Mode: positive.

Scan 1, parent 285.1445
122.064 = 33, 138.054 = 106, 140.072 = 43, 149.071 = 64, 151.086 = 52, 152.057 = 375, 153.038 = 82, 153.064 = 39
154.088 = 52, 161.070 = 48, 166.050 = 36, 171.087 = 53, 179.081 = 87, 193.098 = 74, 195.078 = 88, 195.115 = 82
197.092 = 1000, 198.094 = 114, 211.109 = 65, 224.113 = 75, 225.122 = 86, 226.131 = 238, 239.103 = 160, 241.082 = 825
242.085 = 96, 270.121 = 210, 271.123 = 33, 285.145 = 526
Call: [M+H]+ of C13H20N2O5, probably Palythene, CC=CNC1=C(OC)C(=NCC(=O)O)CC(O)(CO)C1. (p = 0.87). Elutes at 0.4 min.
Annotated peaks: 285.145 C13H21N2O5+ (precursor); 270.121 C12H18N2O5+•; 241.082 C10H13N2O5+ (loss of C3H8); 239.103 C11H15N2O4+ (loss of C2H6O); 226.131 C11H18N2O3+•; 197.092 C9H13N2O3+ (loss of C4H8O2); 193.098 C10H13N2O2+ (loss of C3H8O3); 179.081 C9H11N2O2+; 151.086 C8H11N2O+; 149.071 C8H9N2O+; 138.054 C7H8NO2+
Ranked candidates for C13H20N2O5 [M+H]+: Palythene, CC=CNC1=C(OC)C(=NCC(=O)O)CC(O)(CO)C1, p=87%; something else, p=13%

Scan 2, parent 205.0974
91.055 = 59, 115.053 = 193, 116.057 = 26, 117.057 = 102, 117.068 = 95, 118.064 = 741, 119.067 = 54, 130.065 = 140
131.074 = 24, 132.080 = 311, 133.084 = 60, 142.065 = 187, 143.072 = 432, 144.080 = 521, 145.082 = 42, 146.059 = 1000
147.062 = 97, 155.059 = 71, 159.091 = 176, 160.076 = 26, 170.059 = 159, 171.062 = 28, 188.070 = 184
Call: Composition C11H13N2O2+; not identified further. A better scan would help confirm this. (p = 0.90). Elutes at 0.8 min.
Annotated peaks: 188.070 C11H10NO2+ (loss of NH3); 159.091 C10H11N2+ (loss of CH2O2); 146.059 C9H8NO+ (loss of C2H5NO); 143.072 C10H9N+•; 142.065 C10H8N+ (loss of CH5NO2); 132.080 C9H10N+ (loss of C2H3NO2); 130.065 C9H8N+ (loss of C2H5NO2); 118.064 C8H8N+ (loss of C3H5NO2); 117.057 C8H7N+•
Ranked candidates for C11H12N2O2 [M+H]+: Tryptophan, NC(Cc1c[nH]c2ccccc12)C(=O)O, p=19%; something else, p=81%

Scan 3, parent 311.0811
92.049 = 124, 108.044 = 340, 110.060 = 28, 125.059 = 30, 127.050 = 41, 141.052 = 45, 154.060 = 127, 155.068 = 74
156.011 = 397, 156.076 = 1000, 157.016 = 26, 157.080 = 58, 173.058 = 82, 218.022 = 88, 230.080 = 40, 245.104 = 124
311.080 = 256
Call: [M+H]+ of C12H14N4O4S, probably Sulfadimethoxine, COc1cc(NS(=O)(=O)c2ccc(N)cc2)nc(OC)n1. Class: Benzene and substituted derivatives. (p = 0.79). Elutes at 4.3 min.
Annotated peaks: 311.080 C12H15N4O4S+ (precursor); 245.104 C12H13N4O2+ (loss of H2O2S); 156.076 C6H10N3O2+ (piece *Nc1cc(OC)nc(OC)n1); 156.011 C6H6NO2S+ (piece *S(=O)(=O)c1ccc(N)cc1); 154.060 C6H8N3O2+ (piece *Nc1cc(OC)nc(OC)n1); 127.050 C5H7N2O2+; 108.044 C6H6NO+; 92.049 C6H6N+ (piece *c1ccc(N)cc1)
Ranked candidates for C12H14N4O4S [M+H]+: Sulfadimethoxine, COc1cc(NS(=O)(=O)c2ccc(N)cc2)nc(OC)n1, p=79%; sulphamoprine, COc1cc(OC)nc(NS(=O)(=O)c2ccc(N)cc2)n1, p=9%; Sulfadoxine, COc1ncnc(NS(=O)(=O)c2ccc(N)cc2)c1OC, p=5%; something else, p=7%

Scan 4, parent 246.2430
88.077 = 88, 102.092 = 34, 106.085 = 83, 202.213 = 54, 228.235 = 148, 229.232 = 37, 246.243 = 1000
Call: Composition C14H32NO2+; not identified further. A better scan would help confirm this. Elutes at 5.0 min.

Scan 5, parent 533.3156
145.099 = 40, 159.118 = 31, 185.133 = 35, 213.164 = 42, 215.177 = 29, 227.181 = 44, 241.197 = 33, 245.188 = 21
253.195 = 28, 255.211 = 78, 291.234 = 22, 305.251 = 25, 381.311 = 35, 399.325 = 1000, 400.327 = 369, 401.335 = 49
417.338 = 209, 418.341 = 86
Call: Composition C27H49O8S+; not identified further. Some main peaks are unassigned, so the spectrum may be mixed. Elutes at 5.4 min.

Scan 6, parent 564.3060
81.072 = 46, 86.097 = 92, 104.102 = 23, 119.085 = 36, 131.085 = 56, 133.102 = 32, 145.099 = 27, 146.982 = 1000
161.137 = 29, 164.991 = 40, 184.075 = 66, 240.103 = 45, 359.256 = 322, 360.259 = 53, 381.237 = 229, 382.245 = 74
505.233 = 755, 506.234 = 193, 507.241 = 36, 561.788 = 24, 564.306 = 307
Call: Probably LPC 20:5, C28H48NO7P, as [M+Na]+. (p = 0.84). Elutes at 6.5 min.
Annotated peaks: 564.306 C28H48NNaO7P+ (precursor); 505.233 C25H39NaO7P+ (loss of C3H9N); 359.256 C21H36NaO3+; 240.103 C15H14NO2+; 146.982 C2H5NaO4P+; 131.085 C10H11+; 86.097 C5H12N+

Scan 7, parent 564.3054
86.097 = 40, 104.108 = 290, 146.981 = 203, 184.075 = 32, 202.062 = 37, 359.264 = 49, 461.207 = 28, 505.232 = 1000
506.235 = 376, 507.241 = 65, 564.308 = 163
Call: Probably LPC 20:5, C28H48NO7P, as [M+Na]+. (p = 0.73). Elutes at 6.6 min.
Annotated peaks: 564.308 C28H48NNaO7P+ (precursor); 505.232 C25H39NaO7P+ (loss of C3H9N); 146.981 C2H5NaO4P+; 104.108 C5H14NO+; 86.097 C5H12N+

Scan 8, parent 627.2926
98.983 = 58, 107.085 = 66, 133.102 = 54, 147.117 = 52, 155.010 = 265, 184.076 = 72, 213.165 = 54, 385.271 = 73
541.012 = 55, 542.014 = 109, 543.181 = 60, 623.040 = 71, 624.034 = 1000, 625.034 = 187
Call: Ion formula probably C36H44NaO8+. Another ion of the same compound would help confirm this. Some main peaks are unassigned, so the spectrum may be mixed. Elutes at 6.6 min.

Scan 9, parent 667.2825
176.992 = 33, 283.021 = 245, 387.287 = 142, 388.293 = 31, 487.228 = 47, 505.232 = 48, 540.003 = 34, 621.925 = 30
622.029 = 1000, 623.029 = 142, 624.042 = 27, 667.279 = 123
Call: Composition C31H49NaO12P+; not identified further. Some main peaks are unassigned, so the spectrum may be mixed. Elutes at 6.6 min.

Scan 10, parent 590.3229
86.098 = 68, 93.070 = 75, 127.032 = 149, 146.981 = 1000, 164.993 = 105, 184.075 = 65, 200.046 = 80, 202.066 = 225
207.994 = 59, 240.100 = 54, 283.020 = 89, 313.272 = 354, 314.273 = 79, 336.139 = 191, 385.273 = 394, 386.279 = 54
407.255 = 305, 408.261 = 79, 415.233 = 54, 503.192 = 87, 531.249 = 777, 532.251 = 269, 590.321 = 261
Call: Tentatively the lipid LPC 22:6 (C30H50NO7P, [M+Na]+). (p = 0.64). Elutes at 6.8 min.
Annotated peaks: 590.321 C30H50NNaO7P+ (precursor); 531.249 C27H41NaO7P+ (loss of C3H9N); 385.273 C25H37O3+; 202.066 C15H8N+; 164.993 C2H7NaO5P+; 146.981 C2H5NaO4P+; 93.070 C7H9+

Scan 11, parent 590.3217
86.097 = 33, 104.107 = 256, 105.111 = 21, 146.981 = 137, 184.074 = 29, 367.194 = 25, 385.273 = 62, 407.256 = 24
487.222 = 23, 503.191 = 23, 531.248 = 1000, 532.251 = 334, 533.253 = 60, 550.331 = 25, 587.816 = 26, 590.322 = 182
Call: Tentatively the lipid LPC 22:6 (C30H50NO7P, [M+Na]+). (p = 0.63). Elutes at 6.8 min.
Annotated peaks: 590.322 C30H50NNaO7P+ (precursor); 531.248 C27H41NaO7P+ (loss of C3H9N); 385.273 C25H37O3+; 146.981 C2H5NaO4P+; 104.107 C5H14NO+

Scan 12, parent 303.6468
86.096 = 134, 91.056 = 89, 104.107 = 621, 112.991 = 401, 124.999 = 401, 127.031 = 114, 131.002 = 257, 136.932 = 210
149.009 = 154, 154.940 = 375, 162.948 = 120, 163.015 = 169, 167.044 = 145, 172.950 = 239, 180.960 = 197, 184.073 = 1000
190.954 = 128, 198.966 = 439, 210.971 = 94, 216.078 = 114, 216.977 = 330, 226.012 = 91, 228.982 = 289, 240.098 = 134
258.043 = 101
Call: By mass alone: 86.096 C5H12N+. Elutes at 6.8 min.

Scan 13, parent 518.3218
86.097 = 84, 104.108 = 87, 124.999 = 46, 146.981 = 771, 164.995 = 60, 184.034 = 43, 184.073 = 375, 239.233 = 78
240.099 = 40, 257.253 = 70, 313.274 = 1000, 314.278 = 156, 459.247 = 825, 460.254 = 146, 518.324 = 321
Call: Probably LPC 16:0, C24H50NO7P, as [M+Na]+. (p = 0.70). Elutes at 6.9 min.
Annotated peaks: 518.324 C24H50NNaO7P+ (precursor); 459.247 C21H41NaO7P+ (loss of C3H9N); 313.274 C19H37O3+; 146.981 C2H5NaO4P+; 86.097 C5H12N+

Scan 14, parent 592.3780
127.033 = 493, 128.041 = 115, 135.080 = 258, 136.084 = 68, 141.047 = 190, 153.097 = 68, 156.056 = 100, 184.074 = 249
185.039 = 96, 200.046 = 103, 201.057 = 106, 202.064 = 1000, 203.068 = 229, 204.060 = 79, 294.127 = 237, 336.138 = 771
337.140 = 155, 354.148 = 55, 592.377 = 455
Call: Formula candidates: C32H54N3O5S+ (78% of fragment height). By mass alone: 135.080 C9H11O+. Elutes at 7.2 min.

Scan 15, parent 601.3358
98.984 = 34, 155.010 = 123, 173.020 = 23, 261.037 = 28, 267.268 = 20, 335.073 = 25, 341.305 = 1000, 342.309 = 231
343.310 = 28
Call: Probably LPI 18:0, C27H53O12P, as [M+H]+. (p = 0.78). Elutes at 7.4 min.
Annotated peaks: 341.305 C21H41O3+; 155.010 C3H8O5P+

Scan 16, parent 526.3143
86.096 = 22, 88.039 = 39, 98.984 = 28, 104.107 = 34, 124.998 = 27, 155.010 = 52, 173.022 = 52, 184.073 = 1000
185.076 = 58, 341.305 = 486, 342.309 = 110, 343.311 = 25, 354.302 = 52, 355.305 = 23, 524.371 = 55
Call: Tentatively the lipid LPS 18:0 (C24H48NO9P, [M+H]+). (p = 0.58). Elutes at 7.5 min.
Annotated peaks: 341.305 C21H41O3+; 173.022 C3H10O6P+; 155.010 C3H8O5P+

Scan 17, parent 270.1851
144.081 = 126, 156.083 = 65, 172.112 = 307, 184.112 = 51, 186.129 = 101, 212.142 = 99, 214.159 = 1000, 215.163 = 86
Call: Likely formula C18H23NO ([M+H]+, ion C18H24NO+). (p = 0.90). Elutes at 7.6 min.
Annotated peaks: 214.159 C15H20N+ (loss of C3H4O); 212.142 C15H18N+ (loss of C3H6O); 184.112 C13H14N+ (loss of C5H10O); 172.112 C12H14N+ (loss of C6H10O); 144.081 C10H10N+

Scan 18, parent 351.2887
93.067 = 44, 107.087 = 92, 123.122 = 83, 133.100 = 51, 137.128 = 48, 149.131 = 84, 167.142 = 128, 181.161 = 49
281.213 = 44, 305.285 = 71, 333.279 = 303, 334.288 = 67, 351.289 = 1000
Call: Ion formula probably C22H39O3+. Elutes at 9.2 min.

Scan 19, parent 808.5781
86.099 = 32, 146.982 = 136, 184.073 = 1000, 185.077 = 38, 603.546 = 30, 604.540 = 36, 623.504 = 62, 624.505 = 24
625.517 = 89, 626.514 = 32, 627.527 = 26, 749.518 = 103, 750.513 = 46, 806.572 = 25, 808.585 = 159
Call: Tentatively the lipid PC 38:6 (C46H80NO8P, [M+H]+). What was isolated is the M+2 isotope of that ion. (p = 0.65). Elutes at 9.2 min.

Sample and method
Source given for the study: food metagenome
Acquired on: maXis
Preparation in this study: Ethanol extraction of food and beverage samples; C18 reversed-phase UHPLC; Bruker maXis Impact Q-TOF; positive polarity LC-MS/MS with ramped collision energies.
Extract: ethanol
Method: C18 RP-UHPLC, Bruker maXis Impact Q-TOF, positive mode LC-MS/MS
Material: food and beverage
Data set: Global Foodomics dataset 3500
